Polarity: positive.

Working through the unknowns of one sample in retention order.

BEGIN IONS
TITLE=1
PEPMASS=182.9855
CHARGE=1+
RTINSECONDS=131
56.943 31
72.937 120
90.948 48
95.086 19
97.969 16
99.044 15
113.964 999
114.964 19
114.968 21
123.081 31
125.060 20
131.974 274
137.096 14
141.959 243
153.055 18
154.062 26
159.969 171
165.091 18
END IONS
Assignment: Reads as inorganic or metal-containing ion. (p = 0.80)

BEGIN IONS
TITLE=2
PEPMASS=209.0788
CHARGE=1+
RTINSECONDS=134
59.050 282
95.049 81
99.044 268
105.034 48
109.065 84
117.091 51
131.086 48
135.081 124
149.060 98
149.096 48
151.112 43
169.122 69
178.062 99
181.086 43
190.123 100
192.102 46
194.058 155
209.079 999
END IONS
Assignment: Low-mass fragments fit 117.091 C6H13O2+, 109.065 C7H9O+, 99.044 C5H7O2+, 95.049 C6H7O+, 59.050 C3H7O+. Formula: undetermined. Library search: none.

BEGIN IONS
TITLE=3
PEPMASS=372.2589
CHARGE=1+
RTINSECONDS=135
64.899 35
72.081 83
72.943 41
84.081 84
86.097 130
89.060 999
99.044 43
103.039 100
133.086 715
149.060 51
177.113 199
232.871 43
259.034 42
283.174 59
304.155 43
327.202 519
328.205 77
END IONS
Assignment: Likely formula C16H34O8 ([M+NH4]+, ion C16H38NO8+). Class: Organooxygen compounds. (p = 0.85).
Possible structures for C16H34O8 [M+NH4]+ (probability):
CCOCCOCCOCCOCCOCCOCCOCCO (0.30)
CCC(O)COCCOCCOCCOCCOCCOCCO (0.05)
not listed (0.65)
Annotated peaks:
89.060 C4H9O2+
99.044 C5H7O2+
103.039 C4H7O3+
133.086 C6H13O3+
149.060 C9H9O2+
177.113 C8H17O4+
283.174 C12H27O7+ (C4H11NO lost)
327.202 C14H31O8+ (C2H7N lost)

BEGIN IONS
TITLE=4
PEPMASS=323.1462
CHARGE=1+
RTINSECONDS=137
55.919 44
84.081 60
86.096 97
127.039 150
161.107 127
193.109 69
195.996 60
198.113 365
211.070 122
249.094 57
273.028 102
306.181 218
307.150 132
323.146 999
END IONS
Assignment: [M+H]+ of C13H18N6O4; best candidate, uncertain: CCN(CC)CCNc1n[n+]([O-])c2cc([N+](=O)[O-])ccc2[n+]1[O-]. This scan alone may not settle the call. (p = 0.62).
Possible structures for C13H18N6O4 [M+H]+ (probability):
CCN(CC)CCNc1n[n+]([O-])c2cc([N+](=O)[O-])ccc2[n+]1[O-] (0.62)
not listed (0.38)
Annotated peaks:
84.081 C5H10N+
86.096 C5H12N+
127.039 C6H7O3+
161.107 C10H13N2+
193.109 C9H13N4O+
198.113 C10H16NO3+
211.070 C7H9N5O3+•
323.146 C13H19N6O4+ (precursor)

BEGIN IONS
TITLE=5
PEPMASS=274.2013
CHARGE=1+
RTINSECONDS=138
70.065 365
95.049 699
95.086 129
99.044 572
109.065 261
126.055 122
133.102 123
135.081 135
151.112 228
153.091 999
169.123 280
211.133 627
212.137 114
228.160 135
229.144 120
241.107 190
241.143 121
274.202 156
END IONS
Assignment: Tentative composition C14H28NO4+. (p = 0.69).
Annotated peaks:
95.049 C6H7O+
95.086 C7H11+
99.044 C5H7O2+
109.065 C7H9O+
133.102 C10H13+
135.081 C9H11O+
169.123 C10H17O2+
211.133 C12H19O3+ (C2H9NO lost)
228.160 C12H22NO3+ (C2H6O lost)
229.144 C12H21O4+ (C2H7N lost)
274.202 C14H28NO4+ (precursor)

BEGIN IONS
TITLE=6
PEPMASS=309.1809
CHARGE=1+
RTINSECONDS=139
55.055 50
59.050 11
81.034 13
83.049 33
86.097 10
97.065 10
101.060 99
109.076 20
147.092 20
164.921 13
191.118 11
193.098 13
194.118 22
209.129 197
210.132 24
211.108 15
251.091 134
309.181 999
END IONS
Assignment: Likely formula C16H24N2O4 ([M+H]+, ion C16H25N2O4+). This scan alone may not settle the call. (p = 0.78).
Annotated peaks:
55.055 C4H7+
59.050 C3H7O+
81.034 C5H5O+
83.049 C5H7O+
86.097 C5H12N+
97.065 C6H9O+
101.060 C5H9O2+
109.076 C6H9N2+
147.092 C9H11N2+
191.118 C11H15N2O+
193.098 C10H13N2O2+
194.118 C11H16NO2+
209.129 C11H17N2O2+
211.108 C10H15N2O3+ (C6H10O lost)
309.181 C16H25N2O4+ (precursor)

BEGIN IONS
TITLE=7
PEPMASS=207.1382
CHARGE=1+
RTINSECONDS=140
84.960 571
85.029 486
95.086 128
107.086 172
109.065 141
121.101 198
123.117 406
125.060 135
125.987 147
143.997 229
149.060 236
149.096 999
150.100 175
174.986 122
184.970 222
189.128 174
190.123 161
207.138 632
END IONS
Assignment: Likely formula C13H18O2 ([M+H]+, ion C13H19O2+). (p = 0.85).
Annotated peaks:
85.029 C4H5O2+
95.086 C7H11+
107.086 C8H11+
109.065 C7H9O+ (C6H10O lost)
121.101 C9H13+ (C4H6O2 lost)
123.117 C9H15+ (C4H4O2 lost)
125.060 C7H9O2+ (C6H10 lost)
149.060 C9H9O2+ (C4H10 lost)
149.096 C10H13O+ (C3H6O lost)
189.128 C13H17O+ (H2O lost)
207.138 C13H19O2+ (precursor)

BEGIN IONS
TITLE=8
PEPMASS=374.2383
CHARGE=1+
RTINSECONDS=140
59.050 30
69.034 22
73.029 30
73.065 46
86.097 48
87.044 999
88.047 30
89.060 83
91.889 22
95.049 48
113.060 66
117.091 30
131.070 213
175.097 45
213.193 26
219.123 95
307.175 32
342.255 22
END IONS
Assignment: Tentative composition C15H36NO9+. (p = 0.66).
Possible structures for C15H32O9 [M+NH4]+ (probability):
COC(O)COCCOCCOCCOCCOCCOCCO (0.41)
not listed (0.59)
Annotated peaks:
73.065 C4H9O+
87.044 C4H7O2+
89.060 C4H9O2+
95.049 C6H7O+
113.060 C6H9O2+
131.070 C6H11O3+
175.097 C8H15O4+

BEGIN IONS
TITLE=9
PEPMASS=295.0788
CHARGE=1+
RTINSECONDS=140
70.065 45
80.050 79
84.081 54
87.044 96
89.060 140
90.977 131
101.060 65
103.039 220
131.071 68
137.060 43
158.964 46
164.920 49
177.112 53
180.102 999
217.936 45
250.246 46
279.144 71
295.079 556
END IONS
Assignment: Composition C12H16NaO7+; not identified further. This ion alone may not settle the call.

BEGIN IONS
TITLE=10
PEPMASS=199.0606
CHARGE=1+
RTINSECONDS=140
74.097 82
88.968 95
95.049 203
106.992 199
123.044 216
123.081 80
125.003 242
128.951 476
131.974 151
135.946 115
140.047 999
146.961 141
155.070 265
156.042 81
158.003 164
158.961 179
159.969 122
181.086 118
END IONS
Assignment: [M+H]+ of C9H10O5; a weak lead is Syringic acid, COc1cc(C(=O)O)cc(OC)c1O or something close to it.

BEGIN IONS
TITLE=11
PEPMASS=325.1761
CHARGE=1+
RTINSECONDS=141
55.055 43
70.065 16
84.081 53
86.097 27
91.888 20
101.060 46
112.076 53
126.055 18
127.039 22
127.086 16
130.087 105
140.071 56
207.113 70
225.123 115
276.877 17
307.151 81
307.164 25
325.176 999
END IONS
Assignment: Tentative composition C16H25N2O5+. (p = 0.61).
Annotated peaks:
55.055 C4H7+
70.065 C4H8N+
84.081 C5H10N+
86.097 C5H12N+
101.060 C5H9O2+
112.076 C6H10NO+
126.055 C6H8NO2+
127.039 C6H7O3+
127.086 C6H11N2O+
130.087 C6H12NO2+
140.071 C7H10NO2+
207.113 C11H15N2O2+
225.123 C11H17N2O3+
325.176 C16H25N2O5+ (precursor)

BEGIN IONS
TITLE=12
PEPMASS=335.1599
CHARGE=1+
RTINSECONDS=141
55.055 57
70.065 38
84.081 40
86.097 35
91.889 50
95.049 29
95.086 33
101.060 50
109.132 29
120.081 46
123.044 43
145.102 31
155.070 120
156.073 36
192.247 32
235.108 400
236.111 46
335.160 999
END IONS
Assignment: Tentative composition C17H23N2O5+. This scan alone may not settle the call. (p = 0.83).
Annotated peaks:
55.055 C4H7+
70.065 C4H8N+
84.081 C5H10N+
86.097 C5H12N+
95.049 C6H7O+
95.086 C7H11+
101.060 C5H9O2+
120.081 C8H10N+
123.044 C7H7O2+
145.102 C11H13+
155.070 C8H11O3+
235.108 C12H15N2O3+
335.160 C17H23N2O5+ (precursor)

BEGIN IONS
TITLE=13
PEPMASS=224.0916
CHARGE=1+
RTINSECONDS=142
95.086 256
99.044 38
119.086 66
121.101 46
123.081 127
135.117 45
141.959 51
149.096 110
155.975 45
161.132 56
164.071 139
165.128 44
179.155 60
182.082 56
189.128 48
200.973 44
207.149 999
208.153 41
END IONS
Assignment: Likely formula C11H13NO4 ([M+H]+, ion C11H14NO4+). Some main peaks are unassigned, so the spectrum may be mixed.

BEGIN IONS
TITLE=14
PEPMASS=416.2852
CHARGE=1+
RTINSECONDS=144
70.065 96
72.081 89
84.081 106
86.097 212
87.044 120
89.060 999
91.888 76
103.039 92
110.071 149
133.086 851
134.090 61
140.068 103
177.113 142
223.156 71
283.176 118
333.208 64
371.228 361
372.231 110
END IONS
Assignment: Tentative composition C18H42NO9+. Class: Organooxygen compounds. (p = 0.84).
Annotated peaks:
87.044 C4H7O2+
89.060 C4H9O2+
103.039 C4H7O3+
133.086 C6H13O3+
177.113 C8H17O4+
283.176 C12H27O7+
371.228 C16H35O9+ (C2H7N lost)

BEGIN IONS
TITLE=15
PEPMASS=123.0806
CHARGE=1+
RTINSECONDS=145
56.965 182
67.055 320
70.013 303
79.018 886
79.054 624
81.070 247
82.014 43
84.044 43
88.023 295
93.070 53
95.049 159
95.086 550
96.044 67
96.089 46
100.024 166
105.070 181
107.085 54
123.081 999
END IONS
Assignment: Likely formula C8H10O ([M+H]+, ion C8H11O+). (p = 0.86).
Annotated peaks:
67.055 C5H7+ (C3H4O lost)
79.018 C5H3O+ (C3H8 lost)
79.054 C6H7+ (C2H4O lost)
81.070 C6H9+ (C2H2O lost)
93.070 C7H9+ (CH2O lost)
95.049 C6H7O+ (C2H4 lost)
95.086 C7H11+ (CO lost)
105.070 C8H9+ (H2O lost)
123.081 C8H11O+ (precursor)

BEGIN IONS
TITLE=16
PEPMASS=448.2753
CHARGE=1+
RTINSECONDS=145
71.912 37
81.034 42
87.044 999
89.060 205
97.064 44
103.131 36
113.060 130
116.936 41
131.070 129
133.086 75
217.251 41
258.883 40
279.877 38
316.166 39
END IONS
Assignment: Tentative composition C18H42NO11+. (p = 0.66).
Annotated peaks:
81.034 C5H5O+
87.044 C4H7O2+
89.060 C4H9O2+
97.064 C6H9O+
113.060 C6H9O2+
131.070 C6H11O3+
133.086 C6H13O3+

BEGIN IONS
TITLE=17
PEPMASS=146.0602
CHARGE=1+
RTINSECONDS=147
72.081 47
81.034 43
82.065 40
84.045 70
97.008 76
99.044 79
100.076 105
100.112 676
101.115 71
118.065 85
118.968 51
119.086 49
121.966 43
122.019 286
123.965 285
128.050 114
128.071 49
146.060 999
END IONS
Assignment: Tentative composition C9H8NO+. Some main peaks are unassigned, so the spectrum may be mixed.

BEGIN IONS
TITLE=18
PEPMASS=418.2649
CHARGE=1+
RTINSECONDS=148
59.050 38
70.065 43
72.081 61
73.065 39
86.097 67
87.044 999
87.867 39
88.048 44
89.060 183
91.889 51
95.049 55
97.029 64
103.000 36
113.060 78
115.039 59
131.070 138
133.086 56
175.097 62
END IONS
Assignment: Tentative composition C17H40NO10+. (p = 0.59).
Possible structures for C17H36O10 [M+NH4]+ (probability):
COC(O)COCCOCCOCCOCCOCCOCCOCCO (0.11)
not listed (0.89)
Annotated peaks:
87.044 C4H7O2+
89.060 C4H9O2+
95.049 C6H7O+
97.029 C5H5O2+
113.060 C6H9O2+
115.039 C5H7O3+
131.070 C6H11O3+
133.086 C6H13O3+
175.097 C8H15O4+

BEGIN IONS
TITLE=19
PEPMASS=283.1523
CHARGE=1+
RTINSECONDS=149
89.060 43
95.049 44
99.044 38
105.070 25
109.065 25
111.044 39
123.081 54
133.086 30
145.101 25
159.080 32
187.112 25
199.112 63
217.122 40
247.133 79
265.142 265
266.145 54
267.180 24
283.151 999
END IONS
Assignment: Tentative composition C13H24NaO5+. This scan alone may not settle the call. (p = 0.72).
Annotated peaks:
89.060 C4H9O2+
95.049 C6H7O+
99.044 C5H7O2+
105.070 C8H9+
109.065 C7H9O+
111.044 C6H7O2+
123.081 C8H11O+
133.086 C6H13O3+
145.101 C11H13+
159.080 C11H11O+
187.112 C13H15O+ (H9NaO4 lost)
265.142 C13H22NaO4+ (H2O lost)
283.151 C13H24NaO5+ (precursor)

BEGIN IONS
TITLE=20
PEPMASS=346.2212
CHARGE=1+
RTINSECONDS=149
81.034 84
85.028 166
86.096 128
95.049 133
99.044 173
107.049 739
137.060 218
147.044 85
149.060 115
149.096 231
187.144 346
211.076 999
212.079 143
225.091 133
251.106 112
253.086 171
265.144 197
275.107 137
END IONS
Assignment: Low-mass fragments fit 149.096 C10H13O+, 137.060 C8H9O2+, 107.049 C7H7O+, 99.044 C5H7O2+, 95.049 C6H7O+, 86.096 C5H12N+, 85.028 C4H5O2+, 81.034 C5H5O+. Formula: undetermined. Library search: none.

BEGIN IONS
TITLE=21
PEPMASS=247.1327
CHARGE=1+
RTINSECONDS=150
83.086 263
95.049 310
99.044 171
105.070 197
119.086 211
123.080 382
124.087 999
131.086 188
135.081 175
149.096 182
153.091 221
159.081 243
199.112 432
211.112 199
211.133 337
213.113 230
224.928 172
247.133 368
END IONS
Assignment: Composition C15H19O3+; not identified further. (p = 0.99).
Annotated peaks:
83.086 C6H11+
95.049 C6H7O+
99.044 C5H7O2+
105.070 C8H9+
119.086 C9H11+
123.080 C8H11O+
131.086 C10H11+
135.081 C9H11O+
149.096 C10H13O+ (C5H6O2 lost)
153.091 C9H13O2+ (C6H6O lost)
159.081 C11H11O+ (C4H8O2 lost)
199.112 C14H15O+ (CH4O2 lost)
211.112 C15H15O+ (2 H2O lost)
247.133 C15H19O3+ (precursor)

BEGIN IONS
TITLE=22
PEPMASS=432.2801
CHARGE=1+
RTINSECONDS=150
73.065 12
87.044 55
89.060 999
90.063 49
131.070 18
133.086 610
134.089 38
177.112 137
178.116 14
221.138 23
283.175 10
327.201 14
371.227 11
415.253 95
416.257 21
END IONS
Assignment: Likely Nonaethylene glycol, OCCOCCOCCOCCOCCOCCOCCOCCOCCO (C18H38O10, [M+NH4]+). Class: Organooxygen compounds. (p = 0.88).
Possible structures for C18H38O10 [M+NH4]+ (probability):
Nonaethylene glycol, OCCOCCOCCOCCOCCOCCOCCOCCOCCO (0.88)
not listed (0.12)
Annotated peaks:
87.044 C4H7O2+
89.060 C4H9O2+ (*CCOCCO)
133.086 C6H13O3+ (*CCOCCOCCO)
177.112 C8H17O4+ (*CCOCCOCCOCCO)
415.253 C18H39O10+ (NH3 lost)

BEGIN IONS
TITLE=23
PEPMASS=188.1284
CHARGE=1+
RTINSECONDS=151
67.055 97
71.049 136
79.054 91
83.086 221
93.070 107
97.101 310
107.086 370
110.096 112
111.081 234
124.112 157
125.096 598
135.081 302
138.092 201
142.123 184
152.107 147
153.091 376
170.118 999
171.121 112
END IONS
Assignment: [M+H]+ of C9H17NO3; best candidate, uncertain: 9-amino-9-oxononanoic acid, NC(=O)CCCCCCCC(=O)O. Class: Fatty Acyls. (p = 0.51).
Possible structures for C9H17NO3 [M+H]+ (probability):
9-amino-9-oxononanoic acid, NC(=O)CCCCCCCC(=O)O (0.51)
8-amino-7-oxononanoic acid, CC(N)C(=O)CCCCCC(=O)O (0.07)
8-amino-2-methyl-8-oxooctanoic acid, CC(CCCCCC(N)=O)C(=O)O (0.05)
not listed (0.37)
Annotated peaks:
67.055 C5H7+
71.049 C4H7O+
79.054 C6H7+
83.086 C6H11+
93.070 C7H9+ (C2H9NO3 lost)
97.101 C7H13+ (C2H5NO3 lost)
107.086 C8H11+ (CH7NO3 lost)
110.096 C7H12N+ (C2H6O3 lost)
111.081 C7H11O+ (C2H7NO2 lost)
124.112 C8H14N+ (CH2O2 + H2O lost)
125.096 C8H13O+ (CH5NO2 lost)
135.081 C9H11O+ (2 H2O + NH3 lost)
138.092 C8H12NO+ (CH6O2 lost)
142.123 C8H16NO+ (CH2O2 lost)
152.107 C9H14NO+ (2 H2O lost)
153.091 C9H13O2+ (H2O + NH3 lost)
170.118 C9H16NO2+ (H2O lost)

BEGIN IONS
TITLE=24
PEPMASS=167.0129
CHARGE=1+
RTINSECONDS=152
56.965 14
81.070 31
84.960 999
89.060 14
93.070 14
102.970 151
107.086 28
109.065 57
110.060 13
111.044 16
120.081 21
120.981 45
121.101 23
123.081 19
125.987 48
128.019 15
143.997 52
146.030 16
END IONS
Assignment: Reads as inorganic or metal-containing ion. (p = 0.80)

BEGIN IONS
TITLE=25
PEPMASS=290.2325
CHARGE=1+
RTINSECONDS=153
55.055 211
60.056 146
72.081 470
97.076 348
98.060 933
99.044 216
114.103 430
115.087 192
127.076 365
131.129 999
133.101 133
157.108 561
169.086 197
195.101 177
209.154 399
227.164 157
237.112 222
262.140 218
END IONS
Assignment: Tentative composition C15H32NO4+.
